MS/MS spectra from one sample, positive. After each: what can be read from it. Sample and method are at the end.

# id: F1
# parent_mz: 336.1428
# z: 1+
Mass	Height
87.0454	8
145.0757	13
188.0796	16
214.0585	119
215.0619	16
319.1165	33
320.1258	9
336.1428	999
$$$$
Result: Precursor loses NH3 to 319.1165. Ion C16H19N5NaO2+, likely [M+Na]+ of C16H19N5O2; structure open. Elutes at 2.2 min.

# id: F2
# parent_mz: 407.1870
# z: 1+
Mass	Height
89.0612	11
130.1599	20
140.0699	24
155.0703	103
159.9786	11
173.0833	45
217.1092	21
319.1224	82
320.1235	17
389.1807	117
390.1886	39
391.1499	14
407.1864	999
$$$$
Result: By mass alone: 130.1599 C8H20N+, 89.0612 C4H9O2+. No confident formula. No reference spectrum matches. Elutes at 2.2 min.

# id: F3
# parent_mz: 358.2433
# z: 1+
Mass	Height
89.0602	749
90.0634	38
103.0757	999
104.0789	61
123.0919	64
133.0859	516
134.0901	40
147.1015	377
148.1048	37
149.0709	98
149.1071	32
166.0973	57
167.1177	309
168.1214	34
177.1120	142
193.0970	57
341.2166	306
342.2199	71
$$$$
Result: Precursor loses NH3 to 341.2166. [M+NH4]+ of C15H32O8, probably COCCOCCOCCOCCOCCOCCOCCO. Class: Organooxygen compounds. Elutes at 2.2 min.
Candidates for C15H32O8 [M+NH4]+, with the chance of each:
- COCCOCCOCCOCCOCCOCCOCCO, p=0.75
- something else, p=0.25

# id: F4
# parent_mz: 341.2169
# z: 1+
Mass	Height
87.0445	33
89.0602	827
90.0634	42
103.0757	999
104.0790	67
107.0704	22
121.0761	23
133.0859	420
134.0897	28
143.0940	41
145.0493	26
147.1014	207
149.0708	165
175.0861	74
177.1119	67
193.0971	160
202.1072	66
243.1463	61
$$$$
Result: [M+H]+ of C15H32O8; a weak lead is COCCOCCOCCOCCOCCOCCOCCO or something close to it. Elutes at 2.2 min.
Candidates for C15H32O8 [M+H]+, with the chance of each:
- COCCOCCOCCOCCOCCOCCOCCO, p=0.40
- something else, p=0.60

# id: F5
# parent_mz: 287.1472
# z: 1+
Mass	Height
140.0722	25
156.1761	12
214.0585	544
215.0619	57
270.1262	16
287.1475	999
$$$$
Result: Tentative composition C13H20N4NaO2+. This ion alone may not settle the call. Elutes at 2.2 min.

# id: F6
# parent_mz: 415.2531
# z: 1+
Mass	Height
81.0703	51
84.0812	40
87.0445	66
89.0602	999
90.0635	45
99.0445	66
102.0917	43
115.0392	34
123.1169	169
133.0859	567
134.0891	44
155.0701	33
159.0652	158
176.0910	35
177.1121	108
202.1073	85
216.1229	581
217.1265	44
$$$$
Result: [M+H]+ of C18H38O10, probably Nonaethylene glycol, OCCOCCOCCOCCOCCOCCOCCOCCOCCO. Class: Organooxygen compounds. Elutes at 2.2 min.
Candidates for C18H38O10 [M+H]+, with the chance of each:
- Nonaethylene glycol, OCCOCCOCCOCCOCCOCCOCCOCCOCCO, p=0.86
- something else, p=0.14

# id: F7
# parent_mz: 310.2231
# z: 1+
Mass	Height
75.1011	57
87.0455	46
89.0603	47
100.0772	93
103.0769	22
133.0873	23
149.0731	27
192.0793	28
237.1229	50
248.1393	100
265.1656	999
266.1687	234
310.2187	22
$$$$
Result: Precursor loses C2H7N to 265.1656. Formula candidates: C14H32NO6+, score 0.34. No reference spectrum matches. Elutes at 2.3 min.

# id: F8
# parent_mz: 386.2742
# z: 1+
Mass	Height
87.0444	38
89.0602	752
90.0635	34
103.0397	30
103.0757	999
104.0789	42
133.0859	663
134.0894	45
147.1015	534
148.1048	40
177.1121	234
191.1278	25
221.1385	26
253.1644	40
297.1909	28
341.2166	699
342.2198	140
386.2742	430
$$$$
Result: Precursor loses C2H7N to 341.2166. Tentative composition C17H40NO8+. Elutes at 2.3 min.

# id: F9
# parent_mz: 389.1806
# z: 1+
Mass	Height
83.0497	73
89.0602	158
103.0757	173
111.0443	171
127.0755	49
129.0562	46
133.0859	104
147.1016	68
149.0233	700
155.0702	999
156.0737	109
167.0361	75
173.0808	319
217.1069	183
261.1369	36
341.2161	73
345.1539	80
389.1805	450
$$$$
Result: [M+H]+ of C18H28O9; best candidate, uncertain: 1,4,7,14,17-pentaoxacyclotricosane-8,13,18,23-tetrone, O=C1CCCCC(=O)OCCOC(=O)CCCCC(=O)OCCOCCO1. Elutes at 2.3 min.
Candidates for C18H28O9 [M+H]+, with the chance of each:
- 1,4,7,14,17-pentaoxacyclotricosane-8,13,18,23-tetrone, O=C1CCCCC(=O)OCCOC(=O)CCCCC(=O)OCCOCCO1, p=0.63
- something else, p=0.37

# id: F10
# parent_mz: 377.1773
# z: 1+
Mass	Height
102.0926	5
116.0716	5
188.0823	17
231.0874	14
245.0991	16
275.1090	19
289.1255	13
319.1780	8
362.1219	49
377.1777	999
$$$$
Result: Composition C15H30NaO9+; not identified further. This ion alone may not settle the call. Elutes at 2.3 min.

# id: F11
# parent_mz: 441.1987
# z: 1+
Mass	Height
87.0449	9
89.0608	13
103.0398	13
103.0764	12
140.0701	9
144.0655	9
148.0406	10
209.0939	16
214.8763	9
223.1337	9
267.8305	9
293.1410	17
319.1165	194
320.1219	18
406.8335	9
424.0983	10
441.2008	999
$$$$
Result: Ion C23H26N6NaO2+, likely [M+Na]+ of C23H26N6O2; structure open. This ion alone may not settle the call. Elutes at 2.3 min.

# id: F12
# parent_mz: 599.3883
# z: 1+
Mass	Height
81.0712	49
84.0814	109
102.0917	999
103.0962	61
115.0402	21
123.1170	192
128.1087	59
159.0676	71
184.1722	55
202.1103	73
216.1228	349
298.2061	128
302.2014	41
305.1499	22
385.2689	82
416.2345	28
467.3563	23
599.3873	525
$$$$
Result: By mass alone: 128.1087 C7H14NO+, 84.0814 C5H10N+. No confident formula. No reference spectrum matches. Elutes at 2.3 min.

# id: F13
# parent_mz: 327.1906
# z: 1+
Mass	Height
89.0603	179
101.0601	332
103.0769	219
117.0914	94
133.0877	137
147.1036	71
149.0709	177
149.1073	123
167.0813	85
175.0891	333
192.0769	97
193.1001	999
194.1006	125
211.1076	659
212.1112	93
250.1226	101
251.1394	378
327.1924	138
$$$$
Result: By mass alone: 89.0603 C4H9O2+. Formula candidates: C16H27N2O5+, score 0.34. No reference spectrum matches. Elutes at 2.3 min.

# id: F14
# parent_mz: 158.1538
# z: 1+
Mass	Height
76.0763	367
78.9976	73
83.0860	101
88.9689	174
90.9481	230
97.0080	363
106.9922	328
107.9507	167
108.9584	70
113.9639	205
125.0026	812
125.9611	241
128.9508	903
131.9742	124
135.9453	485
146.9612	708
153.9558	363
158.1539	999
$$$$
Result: Ion C9H20NO+, likely [M+H]+ of C9H19NO; structure open. Much of the strong signal is not assigned to this ion. Elutes at 2.3 min.

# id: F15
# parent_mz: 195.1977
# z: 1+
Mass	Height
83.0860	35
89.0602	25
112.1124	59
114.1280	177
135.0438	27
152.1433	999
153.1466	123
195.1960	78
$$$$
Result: No confident formula. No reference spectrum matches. Elutes at 2.3 min.

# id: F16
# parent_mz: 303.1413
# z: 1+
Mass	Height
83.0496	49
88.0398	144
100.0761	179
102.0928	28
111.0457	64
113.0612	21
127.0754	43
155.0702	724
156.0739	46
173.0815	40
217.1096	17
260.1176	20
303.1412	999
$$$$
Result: Ion C12H24NaO7+, likely [M+Na]+ of C12H24O7; structure open. This ion alone may not settle the call. Elutes at 2.3 min.

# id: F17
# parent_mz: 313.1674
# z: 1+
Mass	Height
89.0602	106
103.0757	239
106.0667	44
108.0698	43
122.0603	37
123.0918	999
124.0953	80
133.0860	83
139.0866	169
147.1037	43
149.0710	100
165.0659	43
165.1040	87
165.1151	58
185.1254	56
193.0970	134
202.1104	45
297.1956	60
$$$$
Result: By mass alone: 89.0602 C4H9O2+. Formula candidates: C17H21N4O2+, score 0.17; C15H26N2O3P+, score 0.17. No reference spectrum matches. Elutes at 2.3 min.

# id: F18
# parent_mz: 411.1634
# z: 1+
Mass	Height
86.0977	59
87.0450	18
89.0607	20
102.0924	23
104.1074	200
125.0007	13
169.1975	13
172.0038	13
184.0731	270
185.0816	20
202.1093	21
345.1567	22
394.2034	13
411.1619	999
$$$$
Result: By mass alone: 104.1074 C5H14NO+, 89.0607 C4H9O2+, 87.0450 C4H7O2+, 86.0977 C5H12N+. No confident formula. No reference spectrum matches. Elutes at 2.3 min.

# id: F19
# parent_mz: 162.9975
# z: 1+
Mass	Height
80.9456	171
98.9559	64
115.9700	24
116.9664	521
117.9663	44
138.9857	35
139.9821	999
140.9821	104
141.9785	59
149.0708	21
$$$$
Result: Likely inorganic or metal-containing ion. Elutes at 2.3 min.

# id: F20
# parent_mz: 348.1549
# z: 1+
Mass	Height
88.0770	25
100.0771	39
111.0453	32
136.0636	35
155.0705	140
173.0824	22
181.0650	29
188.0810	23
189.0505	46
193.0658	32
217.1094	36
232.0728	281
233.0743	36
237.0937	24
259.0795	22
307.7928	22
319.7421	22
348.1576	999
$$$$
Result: By mass alone: 88.0770 C4H10NO+. Formula candidates: C17H22N3O5+, score 0.26. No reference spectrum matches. Elutes at 2.4 min.

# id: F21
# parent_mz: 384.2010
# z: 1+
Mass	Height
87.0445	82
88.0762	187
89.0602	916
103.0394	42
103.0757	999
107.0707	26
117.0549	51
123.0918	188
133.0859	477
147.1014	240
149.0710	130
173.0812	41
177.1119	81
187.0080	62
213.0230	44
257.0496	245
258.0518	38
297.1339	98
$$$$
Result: By mass alone: 117.0549 C5H9O3+, 89.0602 C4H9O2+, 88.0762 C4H10NO+, 87.0445 C4H7O2+. No confident formula. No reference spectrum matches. Elutes at 2.4 min.

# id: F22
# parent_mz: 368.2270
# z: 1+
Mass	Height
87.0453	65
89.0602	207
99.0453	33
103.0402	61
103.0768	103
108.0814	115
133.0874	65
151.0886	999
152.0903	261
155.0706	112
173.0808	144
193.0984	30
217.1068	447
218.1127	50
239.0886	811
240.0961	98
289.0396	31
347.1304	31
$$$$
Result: By mass alone: 108.0814 C7H10N+, 89.0602 C4H9O2+, 87.0453 C4H7O2+. No confident formula. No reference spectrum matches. Elutes at 2.4 min.

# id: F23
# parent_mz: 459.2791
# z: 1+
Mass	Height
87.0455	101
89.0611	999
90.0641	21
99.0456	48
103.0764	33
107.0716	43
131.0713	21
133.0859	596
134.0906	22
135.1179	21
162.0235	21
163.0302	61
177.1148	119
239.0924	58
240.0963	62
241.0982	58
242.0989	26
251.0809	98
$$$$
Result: [M+H]+ of C20H42O11, probably decaethylene glycol, OCCOCCOCCOCCOCCOCCOCCOCCOCCOCCO. Class: Organooxygen compounds. Elutes at 2.4 min.
Candidates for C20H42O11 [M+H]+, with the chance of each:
- decaethylene glycol, OCCOCCOCCOCCOCCOCCOCCOCCOCCOCCO, p=0.88
- something else, p=0.12

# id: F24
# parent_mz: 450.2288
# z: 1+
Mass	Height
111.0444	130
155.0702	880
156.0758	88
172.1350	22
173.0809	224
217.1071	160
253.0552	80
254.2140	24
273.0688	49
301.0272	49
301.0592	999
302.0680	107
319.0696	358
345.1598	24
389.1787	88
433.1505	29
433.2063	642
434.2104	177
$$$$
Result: Precursor loses NH3 to 433.2063. Ion C20H36NO10+, likely [M+NH4]+ of C20H32O10; structure open. This scan alone may not settle the call. Elutes at 2.4 min.
Candidates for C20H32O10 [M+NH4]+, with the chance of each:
- 1,4,7,14,17,20-hexaoxacyclohexacosane-8,13,21,26-tetrone, O=C1CCCCC(=O)OCCOCCOC(=O)CCCCC(=O)OCCOCCO1, p=0.35
- something else, p=0.65

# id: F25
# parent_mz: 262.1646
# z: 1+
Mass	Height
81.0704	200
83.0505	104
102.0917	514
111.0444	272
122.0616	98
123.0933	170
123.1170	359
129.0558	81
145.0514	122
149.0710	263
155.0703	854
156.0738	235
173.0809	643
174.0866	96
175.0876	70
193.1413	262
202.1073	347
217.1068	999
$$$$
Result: Precursor loses C2H7N to 217.1068. Tentative composition C12H24NO5+. This scan alone may not settle the call. Elutes at 2.4 min.

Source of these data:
Organism or sample type: Homo sapiens
Acquired on: Q Exactive
Preparation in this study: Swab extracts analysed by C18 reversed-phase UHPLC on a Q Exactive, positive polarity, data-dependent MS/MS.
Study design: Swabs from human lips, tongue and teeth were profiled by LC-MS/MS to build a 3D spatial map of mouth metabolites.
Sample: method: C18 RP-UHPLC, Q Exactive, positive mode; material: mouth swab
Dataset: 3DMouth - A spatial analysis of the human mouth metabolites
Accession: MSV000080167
